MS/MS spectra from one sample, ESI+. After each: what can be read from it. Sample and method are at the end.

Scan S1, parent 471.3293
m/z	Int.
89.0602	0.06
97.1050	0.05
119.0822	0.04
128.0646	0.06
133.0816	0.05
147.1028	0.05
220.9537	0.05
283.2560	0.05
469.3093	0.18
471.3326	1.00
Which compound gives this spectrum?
Fragments with one fitting formula: 89.0602 C4H9O2+. tR 438 s.

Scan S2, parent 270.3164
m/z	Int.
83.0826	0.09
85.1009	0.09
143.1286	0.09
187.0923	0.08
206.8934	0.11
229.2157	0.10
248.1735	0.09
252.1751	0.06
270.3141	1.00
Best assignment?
Best ion formula, uncertain: C18H40N+. tR 424 s.

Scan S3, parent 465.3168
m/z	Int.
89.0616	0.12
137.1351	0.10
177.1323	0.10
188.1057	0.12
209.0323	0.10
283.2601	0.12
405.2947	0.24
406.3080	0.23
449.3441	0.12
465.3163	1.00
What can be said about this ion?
Best ion formula, uncertain: C25H46NaO6+. A better scan would help confirm this. tR 464 s.

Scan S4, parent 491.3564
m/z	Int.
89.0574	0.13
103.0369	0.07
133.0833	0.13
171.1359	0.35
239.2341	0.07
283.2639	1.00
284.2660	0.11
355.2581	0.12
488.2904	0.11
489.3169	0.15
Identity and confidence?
Best ion formula, uncertain: C26H51O8+. tR 440 s.

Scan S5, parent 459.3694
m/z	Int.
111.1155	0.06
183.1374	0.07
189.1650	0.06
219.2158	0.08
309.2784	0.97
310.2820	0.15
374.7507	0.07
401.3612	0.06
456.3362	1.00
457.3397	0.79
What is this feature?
Likely formula C26H50O6 ([M+H]+, ion C26H51O6+). Some main peaks are unassigned, so the spectrum may be mixed. tR 462 s.

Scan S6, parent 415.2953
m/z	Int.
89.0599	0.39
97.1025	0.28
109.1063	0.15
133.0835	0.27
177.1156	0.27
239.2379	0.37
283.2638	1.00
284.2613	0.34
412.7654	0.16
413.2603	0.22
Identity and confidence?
Fragments with one fitting formula: 89.0599 C4H9O2+. tR 447 s.

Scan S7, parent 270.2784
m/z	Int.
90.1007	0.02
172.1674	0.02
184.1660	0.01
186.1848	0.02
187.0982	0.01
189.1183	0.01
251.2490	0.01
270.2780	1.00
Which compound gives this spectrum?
Best ion formula, uncertain: C17H36NO+. tR 458 s.

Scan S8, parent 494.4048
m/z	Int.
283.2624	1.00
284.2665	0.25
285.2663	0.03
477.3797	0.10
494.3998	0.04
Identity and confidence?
The ion is C26H56NO7+. Some main peaks are unassigned, so the spectrum may be mixed. tR 454 s.

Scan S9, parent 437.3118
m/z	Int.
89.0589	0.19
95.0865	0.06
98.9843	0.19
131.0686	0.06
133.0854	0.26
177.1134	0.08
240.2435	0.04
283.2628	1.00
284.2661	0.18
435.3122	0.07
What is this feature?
Best ion formula, uncertain: C22H45O8+. A better scan would help confirm this. tR 444 s.
Fragment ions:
  89.0589 = C4H9O2+
  133.0854 = C6H13O3+
  283.2628 = C18H35O2+

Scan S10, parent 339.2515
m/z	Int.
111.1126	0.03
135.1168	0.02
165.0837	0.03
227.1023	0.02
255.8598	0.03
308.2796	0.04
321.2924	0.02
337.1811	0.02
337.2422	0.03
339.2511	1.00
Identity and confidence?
Best ion formula, uncertain: C18H36NaO4+. A better scan would help confirm this. tR 424 s.

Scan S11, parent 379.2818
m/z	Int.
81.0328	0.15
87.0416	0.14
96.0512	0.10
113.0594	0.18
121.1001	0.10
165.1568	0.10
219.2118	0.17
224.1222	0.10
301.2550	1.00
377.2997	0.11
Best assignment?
The ion is C23H39O4+. A better scan would help confirm this. tR 429 s.

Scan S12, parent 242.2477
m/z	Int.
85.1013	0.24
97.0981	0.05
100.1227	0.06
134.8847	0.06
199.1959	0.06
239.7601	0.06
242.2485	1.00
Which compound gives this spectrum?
Best ion formula, uncertain: C15H32NO+. tR 454 s.

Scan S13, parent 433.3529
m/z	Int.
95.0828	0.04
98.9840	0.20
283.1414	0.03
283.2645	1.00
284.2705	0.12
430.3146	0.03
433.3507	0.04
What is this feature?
The ion is C24H49O6+. A better scan would help confirm this. tR 455 s.

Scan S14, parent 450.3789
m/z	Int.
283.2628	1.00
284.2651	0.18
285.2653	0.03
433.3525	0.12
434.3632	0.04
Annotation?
The ion is C24H52NO6+. Some main peaks are unassigned, so the spectrum may be mixed. tR 457 s.

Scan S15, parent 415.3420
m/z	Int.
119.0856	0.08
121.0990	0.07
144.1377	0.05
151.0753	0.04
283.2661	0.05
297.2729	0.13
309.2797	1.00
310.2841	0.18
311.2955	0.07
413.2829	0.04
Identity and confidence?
Tentatively 2-[2-(2-hydroxyethoxy)ethoxy]ethyl (Z)-octadec-9-enoate, CCCCCCCCC=CCCCCCCCC(=O)OCCOCCOCCO or a related isomer (C24H46O5, [M+H]+). tR 466 s.
Chance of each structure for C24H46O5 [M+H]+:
  2-[2-(2-hydroxyethoxy)ethoxy]ethyl (Z)-octadec-9-enoate, CCCCCCCCC=CCCCCCCCC(=O)OCCOCCOCCO: 63%
  other: 37%
Fragment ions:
  119.0856 = C9H11+
  151.0753 = C9H11O2+
  309.2797 = C20H37O2+
  311.2955 = C20H39O2+

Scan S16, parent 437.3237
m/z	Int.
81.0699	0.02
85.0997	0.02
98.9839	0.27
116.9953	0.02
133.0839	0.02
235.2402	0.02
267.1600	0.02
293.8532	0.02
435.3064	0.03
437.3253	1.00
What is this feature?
Best ion formula, uncertain: C24H46NaO5+. Another ion of the same compound would help confirm this. tR 464 s.
Fragment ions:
  81.0699 = C6H9+
  437.3253 = precursor

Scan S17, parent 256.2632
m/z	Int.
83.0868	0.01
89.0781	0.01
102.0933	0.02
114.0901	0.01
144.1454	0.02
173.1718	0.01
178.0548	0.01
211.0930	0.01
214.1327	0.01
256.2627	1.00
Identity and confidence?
Best ion formula, uncertain: C16H34NO+. A better scan would help confirm this. tR 423 s.

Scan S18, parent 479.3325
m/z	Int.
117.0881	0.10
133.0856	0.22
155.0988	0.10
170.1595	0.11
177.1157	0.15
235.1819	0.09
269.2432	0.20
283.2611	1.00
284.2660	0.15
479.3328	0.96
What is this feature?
Best ion formula, uncertain: C26H48NaO6+. Another ion of the same compound would help confirm this. tR 439 s.
Fragment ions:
  283.2611 = C18H35O2+
  479.3328 = precursor

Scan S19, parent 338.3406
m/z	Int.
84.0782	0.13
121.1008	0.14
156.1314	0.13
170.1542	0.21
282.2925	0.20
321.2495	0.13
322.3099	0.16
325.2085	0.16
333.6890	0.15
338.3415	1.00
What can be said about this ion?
Best ion formula, uncertain: C22H44NO+. tR 426 s.

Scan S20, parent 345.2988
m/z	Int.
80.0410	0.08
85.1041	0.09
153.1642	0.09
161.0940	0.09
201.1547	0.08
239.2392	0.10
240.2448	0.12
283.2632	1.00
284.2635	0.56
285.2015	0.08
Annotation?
Tentatively 2-(2-hydroxyethoxy)ethyl hexadecanoate, CCCCCCCCCCCCCCCC(=O)OCCOCCO or a related isomer (C20H40O4, [M+H]+). Class: Fatty Acyls. A better scan would help confirm this. tR 461 s.
Chance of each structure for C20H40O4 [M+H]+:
  2-(2-hydroxyethoxy)ethyl hexadecanoate, CCCCCCCCCCCCCCCC(=O)OCCOCCO: 61%
  other: 39%
Fragment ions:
  153.1642 = C11H21+
  283.2632 = C18H35O2+ loss of C2H6O2

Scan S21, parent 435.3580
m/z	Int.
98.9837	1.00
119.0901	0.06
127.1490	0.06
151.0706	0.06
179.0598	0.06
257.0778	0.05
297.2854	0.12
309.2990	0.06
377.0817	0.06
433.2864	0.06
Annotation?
Tentatively Tris(2-ethylhexyl)phosphate, CCCCC(CC)COP(=O)(OCC(CC)CCCC)OCC(CC)CCCC or a related isomer (C24H51O4P, [M+H]+). tR 470 s.
Chance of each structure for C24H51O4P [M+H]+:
  Tris(2-ethylhexyl)phosphate, CCCCC(CC)COP(=O)(OCC(CC)CCCC)OCC(CC)CCCC: 43%
  didodecyl hydrogen phosphate, CCCCCCCCCCCCOP(=O)(O)OCCCCCCCCCCCC: 4%
  other: 53%
Fragment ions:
  98.9837 = H4O4P+

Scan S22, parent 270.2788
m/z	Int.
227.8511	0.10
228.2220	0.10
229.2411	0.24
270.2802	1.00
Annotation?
Best ion formula, uncertain: C17H36NO+. tR 436 s.

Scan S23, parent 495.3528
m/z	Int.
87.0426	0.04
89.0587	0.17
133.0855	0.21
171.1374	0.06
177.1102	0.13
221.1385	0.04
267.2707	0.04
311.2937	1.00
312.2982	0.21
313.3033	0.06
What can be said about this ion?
Best ion formula, uncertain: C24H52N2O6P+. A better scan would help confirm this. tR 474 s.
Fragment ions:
  171.1374 = C10H19O2+
  311.2937 = C20H39O2+

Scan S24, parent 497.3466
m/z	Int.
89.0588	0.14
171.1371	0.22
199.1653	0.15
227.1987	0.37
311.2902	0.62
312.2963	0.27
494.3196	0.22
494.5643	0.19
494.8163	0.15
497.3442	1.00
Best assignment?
Best ion formula, uncertain: C26H50NaO7+. tR 472 s.

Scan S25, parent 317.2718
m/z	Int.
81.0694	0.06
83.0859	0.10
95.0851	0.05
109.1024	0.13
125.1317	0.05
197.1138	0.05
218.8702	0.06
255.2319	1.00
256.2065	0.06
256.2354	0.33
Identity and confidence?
Fragments with one fitting formula: 125.1317 C9H17+, 95.0851 C7H11+, 83.0859 C6H11+, 81.0694 C6H9+. tR 423 s.

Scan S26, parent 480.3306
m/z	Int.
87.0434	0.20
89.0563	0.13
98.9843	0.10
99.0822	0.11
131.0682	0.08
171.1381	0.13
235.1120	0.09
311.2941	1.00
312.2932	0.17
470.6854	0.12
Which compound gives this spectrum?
Best ion formula, uncertain: C27H46NO6+. tR 474 s.
Fragment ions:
  87.0434 = C4H7O2+
  171.1381 = C10H19O2+
  235.1120 = C17H15O+
  311.2941 = C20H39O2+

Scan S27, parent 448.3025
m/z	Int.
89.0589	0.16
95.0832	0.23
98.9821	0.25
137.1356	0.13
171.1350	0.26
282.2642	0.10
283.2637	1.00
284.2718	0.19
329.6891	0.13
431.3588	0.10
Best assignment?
Best ion formula, uncertain: C26H42NO5+. A better scan would help confirm this. tR 445 s.
Fragment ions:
  283.2637 = C18H35O2+

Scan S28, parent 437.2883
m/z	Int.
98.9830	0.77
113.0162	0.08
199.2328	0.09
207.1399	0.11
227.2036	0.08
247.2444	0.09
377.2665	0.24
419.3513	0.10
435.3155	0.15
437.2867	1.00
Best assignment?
Best ion formula, uncertain: C23H42NaO6+. A better scan would help confirm this. tR 436 s.
Fragment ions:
  377.2665 = C21H38NaO4+ loss of C2H4O2
  437.2867 = precursor

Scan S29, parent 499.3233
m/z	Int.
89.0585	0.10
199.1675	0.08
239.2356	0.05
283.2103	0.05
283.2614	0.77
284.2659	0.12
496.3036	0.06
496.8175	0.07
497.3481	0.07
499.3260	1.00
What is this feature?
Not annotated. tR 445 s.

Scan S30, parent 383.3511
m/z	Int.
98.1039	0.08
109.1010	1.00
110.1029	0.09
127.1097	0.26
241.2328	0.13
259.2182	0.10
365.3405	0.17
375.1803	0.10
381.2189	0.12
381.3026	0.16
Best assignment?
The ion is C24H47O3+. A better scan would help confirm this. tR 469 s.
Fragment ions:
  109.1010 = C8H13+
  365.3405 = C24H45O2+ loss of H2O

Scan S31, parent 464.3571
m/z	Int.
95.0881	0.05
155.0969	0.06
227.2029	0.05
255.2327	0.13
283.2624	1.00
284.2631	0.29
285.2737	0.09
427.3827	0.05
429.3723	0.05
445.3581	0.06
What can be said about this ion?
Best ion formula, uncertain: C24H50NO7+. tR 453 s.
Fragment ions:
  255.2327 = C16H31O2+
  283.2624 = C18H35O2+

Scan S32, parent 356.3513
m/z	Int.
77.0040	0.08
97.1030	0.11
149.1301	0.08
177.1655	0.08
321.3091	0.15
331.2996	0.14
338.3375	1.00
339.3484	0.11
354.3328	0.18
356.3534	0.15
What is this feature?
Best ion formula, uncertain: C22H46NO2+. tR 427 s.

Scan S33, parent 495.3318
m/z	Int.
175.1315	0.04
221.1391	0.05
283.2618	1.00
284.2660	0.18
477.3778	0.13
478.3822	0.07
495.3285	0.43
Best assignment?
Best ion formula, uncertain: C28H47O7+. A better scan would help confirm this. tR 461 s.
Fragment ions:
  283.2618 = C18H35O2+
  495.3285 = precursor

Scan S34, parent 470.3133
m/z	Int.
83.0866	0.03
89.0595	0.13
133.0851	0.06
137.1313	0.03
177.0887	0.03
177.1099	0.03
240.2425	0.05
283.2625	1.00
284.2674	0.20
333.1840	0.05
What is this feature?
Best ion formula, uncertain: C25H44NO7+. A better scan would help confirm this. tR 445 s.
Fragment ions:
  283.2625 = C18H35O2+

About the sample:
Sample origin: Homo sapiens
Acquired on: maXis impact HD
Sample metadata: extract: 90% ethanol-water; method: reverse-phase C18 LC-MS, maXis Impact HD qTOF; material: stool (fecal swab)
Data set: American Gut Phase 1 - Metabolomics
Keywords: human, stool, fecal, metabolome
Repository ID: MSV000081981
